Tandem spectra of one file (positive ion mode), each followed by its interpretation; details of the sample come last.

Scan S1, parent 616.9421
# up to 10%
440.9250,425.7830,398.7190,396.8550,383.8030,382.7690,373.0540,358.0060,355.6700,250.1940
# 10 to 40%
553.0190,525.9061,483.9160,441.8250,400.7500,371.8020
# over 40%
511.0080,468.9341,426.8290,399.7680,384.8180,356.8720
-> Likely inorganic or metal-containing ion. Estimated probability 0.65. Retention 1922 s.

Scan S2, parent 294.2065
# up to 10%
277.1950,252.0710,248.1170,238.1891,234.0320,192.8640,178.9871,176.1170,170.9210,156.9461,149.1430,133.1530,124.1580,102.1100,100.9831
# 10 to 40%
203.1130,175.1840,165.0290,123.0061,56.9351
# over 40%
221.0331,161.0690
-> Tentative composition C17H28NO3+. Some main peaks are unassigned, so the spectrum may be mixed. Retention 1920 s.

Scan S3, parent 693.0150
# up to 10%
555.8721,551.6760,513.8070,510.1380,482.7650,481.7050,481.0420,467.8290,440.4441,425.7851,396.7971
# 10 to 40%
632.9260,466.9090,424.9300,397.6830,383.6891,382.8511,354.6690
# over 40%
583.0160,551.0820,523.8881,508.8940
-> Likely inorganic or metal-containing ion. Estimated probability 0.65. Retention 1919 s.

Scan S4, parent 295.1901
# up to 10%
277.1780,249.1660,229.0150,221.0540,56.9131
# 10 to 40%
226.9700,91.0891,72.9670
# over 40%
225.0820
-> Likely siloxane background ion. A better scan would help confirm this. Estimated probability 0.93. Retention 1922 s.

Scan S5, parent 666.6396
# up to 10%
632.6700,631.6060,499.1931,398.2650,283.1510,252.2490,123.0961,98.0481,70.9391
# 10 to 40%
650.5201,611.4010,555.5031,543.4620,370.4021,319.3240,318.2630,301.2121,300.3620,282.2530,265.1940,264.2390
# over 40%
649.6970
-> Tentative composition C42H84NO4+. Some main peaks are unassigned, so the spectrum may be mixed. Retention 1920 s.

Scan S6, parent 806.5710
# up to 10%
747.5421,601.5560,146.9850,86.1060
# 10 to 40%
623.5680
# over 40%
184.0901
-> Tentative composition C46H81NO8P+. A better scan would help confirm this. Retention 1920 s.

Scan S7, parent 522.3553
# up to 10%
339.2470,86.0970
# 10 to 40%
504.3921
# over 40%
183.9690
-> The ion is C26H53NO7P+. A better scan would help confirm this. Some main peaks are unassigned, so the spectrum may be mixed. Retention 1919 s.

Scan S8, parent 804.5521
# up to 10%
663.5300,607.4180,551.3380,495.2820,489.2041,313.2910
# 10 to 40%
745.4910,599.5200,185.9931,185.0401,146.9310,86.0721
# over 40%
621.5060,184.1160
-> Tentative composition C46H79NO8P+. A better scan would help confirm this. Retention 1921 s.

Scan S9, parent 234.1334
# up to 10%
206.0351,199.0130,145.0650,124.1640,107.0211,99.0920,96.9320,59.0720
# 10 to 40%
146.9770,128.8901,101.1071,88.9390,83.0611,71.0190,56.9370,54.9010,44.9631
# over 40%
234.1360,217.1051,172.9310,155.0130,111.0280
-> Losses from the precursor: NH3 to 217.1051. Retention 1922 s.

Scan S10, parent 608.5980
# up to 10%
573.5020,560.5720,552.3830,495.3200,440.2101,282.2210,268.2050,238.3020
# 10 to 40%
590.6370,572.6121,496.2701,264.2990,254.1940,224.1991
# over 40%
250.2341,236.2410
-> Tentative composition C39H78NO3+. Some main peaks are unassigned, so the spectrum may be mixed. Retention 1921 s.

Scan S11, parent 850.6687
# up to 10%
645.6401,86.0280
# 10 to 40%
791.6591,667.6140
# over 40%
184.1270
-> Tentative composition C50H93NO7P+. Some main peaks are unassigned, so the spectrum may be mixed. Retention 1921 s.

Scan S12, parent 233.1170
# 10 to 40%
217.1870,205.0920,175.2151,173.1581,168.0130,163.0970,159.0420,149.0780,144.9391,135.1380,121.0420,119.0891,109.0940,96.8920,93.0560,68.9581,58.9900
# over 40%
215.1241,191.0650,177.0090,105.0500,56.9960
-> No confident match or formula. Retention 1920 s.

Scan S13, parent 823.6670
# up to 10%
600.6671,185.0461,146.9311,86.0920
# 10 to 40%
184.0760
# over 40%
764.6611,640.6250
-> Likely the lipid SM 41:1;O2 (C46H93N2O6P, [M+Na]+). A better scan would help confirm this. Estimated probability 0.88. Retention 1920 s.
Peak assignments: 184.0760 C12H10NO+

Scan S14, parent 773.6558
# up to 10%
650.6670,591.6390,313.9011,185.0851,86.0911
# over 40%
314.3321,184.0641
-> A weak lead: SM 39:1;O2, C44H89N2O6P, [M+H]+. A better scan would help confirm this. Estimated probability 0.62. Retention 1920 s.

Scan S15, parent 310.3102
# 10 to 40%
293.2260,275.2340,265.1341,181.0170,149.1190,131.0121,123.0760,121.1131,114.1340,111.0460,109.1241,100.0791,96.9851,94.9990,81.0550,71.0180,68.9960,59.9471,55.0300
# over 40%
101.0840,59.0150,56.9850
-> Tentative composition C20H40NO+. Some main peaks are unassigned, so the spectrum may be mixed. Retention 1920 s.

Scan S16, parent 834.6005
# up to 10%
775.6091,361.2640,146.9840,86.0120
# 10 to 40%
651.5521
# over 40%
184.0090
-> The ion is C48H85NO8P+. A better scan would help confirm this. Retention 1921 s.

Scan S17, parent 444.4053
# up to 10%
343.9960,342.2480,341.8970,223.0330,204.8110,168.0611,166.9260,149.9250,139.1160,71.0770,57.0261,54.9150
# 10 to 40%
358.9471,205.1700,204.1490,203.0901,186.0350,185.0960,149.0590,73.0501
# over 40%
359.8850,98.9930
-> Tentative composition C26H54NO4+. A better scan would help confirm this. Some main peaks are unassigned, so the spectrum may be mixed. Retention 1921 s.

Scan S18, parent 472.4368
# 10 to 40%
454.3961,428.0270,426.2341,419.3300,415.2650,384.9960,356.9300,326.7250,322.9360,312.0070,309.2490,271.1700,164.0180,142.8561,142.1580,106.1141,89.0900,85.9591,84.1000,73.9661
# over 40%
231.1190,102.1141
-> Unassigned. Retention 1920 s.

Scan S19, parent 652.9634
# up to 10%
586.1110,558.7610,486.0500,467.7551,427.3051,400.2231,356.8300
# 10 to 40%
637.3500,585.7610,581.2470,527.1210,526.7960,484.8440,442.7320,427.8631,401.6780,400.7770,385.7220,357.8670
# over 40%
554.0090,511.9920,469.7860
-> Likely inorganic or metal-containing ion. Estimated probability 0.65. Retention 1919 s.

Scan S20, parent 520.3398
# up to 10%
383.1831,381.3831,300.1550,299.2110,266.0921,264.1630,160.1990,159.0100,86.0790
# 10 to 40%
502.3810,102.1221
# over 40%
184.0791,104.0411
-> The ion is C26H51NO7P+. A better scan would help confirm this. Some main peaks are unassigned, so the spectrum may be mixed. Retention 1922 s.

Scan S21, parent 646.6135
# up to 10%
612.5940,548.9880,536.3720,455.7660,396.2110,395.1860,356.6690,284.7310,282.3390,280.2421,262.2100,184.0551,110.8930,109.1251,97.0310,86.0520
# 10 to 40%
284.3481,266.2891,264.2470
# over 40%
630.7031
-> Tentative composition C42H80NO3+. A better scan would help confirm this. Some main peaks are unassigned, so the spectrum may be mixed. Retention 1920 s.

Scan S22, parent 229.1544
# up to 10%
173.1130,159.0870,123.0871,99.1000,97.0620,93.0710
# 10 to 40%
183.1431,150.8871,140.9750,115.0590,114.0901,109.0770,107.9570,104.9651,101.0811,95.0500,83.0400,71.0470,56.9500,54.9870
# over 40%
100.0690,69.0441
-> Tentative composition C11H21N2O3+. A better scan would help confirm this. Some main peaks are unassigned, so the spectrum may be mixed. Retention 1919 s.

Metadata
Organism: Homo sapiens
MS platform: Orbitrap Eclipse
Preparation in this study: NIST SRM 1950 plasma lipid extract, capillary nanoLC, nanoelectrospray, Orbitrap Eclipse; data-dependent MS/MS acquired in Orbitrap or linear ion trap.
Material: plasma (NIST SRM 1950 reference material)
Method: MS/MS in quadrupole linear ion trap
Project: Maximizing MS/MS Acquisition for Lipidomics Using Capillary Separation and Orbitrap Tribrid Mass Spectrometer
